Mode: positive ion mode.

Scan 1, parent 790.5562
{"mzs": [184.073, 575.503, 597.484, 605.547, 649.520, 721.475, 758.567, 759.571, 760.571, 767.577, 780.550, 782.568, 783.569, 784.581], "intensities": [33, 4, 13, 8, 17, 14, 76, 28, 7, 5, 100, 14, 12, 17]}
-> Ion formula probably C40H82NNaO10P+. Another ion of the same compound would help confirm this. Retention 6.4 min.

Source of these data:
Organism or sample type: Homo sapiens
Material: plasma
Title: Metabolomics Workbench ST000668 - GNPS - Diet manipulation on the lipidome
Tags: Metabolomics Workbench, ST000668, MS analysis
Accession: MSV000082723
